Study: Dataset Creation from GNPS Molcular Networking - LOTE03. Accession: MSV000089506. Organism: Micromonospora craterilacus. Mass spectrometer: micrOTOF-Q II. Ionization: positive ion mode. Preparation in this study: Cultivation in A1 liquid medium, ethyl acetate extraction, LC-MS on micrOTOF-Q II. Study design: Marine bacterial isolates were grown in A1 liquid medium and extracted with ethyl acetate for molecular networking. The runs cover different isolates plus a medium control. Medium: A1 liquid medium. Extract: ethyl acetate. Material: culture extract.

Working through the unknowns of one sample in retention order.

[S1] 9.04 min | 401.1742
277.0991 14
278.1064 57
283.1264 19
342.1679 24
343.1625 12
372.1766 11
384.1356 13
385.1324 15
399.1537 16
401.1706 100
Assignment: No confident match or formula.

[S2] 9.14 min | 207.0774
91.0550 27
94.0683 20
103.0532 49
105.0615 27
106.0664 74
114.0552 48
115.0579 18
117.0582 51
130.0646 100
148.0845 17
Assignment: Tentative composition C10H11N2O3+.
Assigned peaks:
- 91.0550: C7H7+
- 103.0532: C8H7+
- 106.0664: C7H8N+
- 114.0552: C5H8NO2+ (loss of C5H3NO)
- 130.0646: C9H8N+ (loss of CH3NO3)

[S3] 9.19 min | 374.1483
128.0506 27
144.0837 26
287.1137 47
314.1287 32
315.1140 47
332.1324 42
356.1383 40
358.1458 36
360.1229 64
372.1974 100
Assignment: Mass differences fit H2O to 356.1383, C2H4O2 to 314.1287.

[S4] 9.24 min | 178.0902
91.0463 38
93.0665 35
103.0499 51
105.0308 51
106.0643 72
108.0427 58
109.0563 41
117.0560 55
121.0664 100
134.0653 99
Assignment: Unknown.

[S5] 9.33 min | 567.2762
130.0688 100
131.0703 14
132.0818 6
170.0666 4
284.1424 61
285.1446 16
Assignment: The ion is C32H35N6O4+. Some main peaks are unassigned, so the spectrum may be mixed.

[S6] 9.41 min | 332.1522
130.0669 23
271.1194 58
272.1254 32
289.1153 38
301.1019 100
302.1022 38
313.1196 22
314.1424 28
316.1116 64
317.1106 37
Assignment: Mass differences fit H2O to 314.1424.

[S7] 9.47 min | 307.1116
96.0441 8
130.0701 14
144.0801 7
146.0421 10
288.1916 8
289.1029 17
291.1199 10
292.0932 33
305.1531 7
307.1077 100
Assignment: Unknown.

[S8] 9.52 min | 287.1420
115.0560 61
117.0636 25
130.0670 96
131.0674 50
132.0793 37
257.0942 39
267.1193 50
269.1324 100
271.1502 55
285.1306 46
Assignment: Formula candidates: C13H23N2O3S+ (72% of fragment height). Mass differences fit H2O to 269.1324.
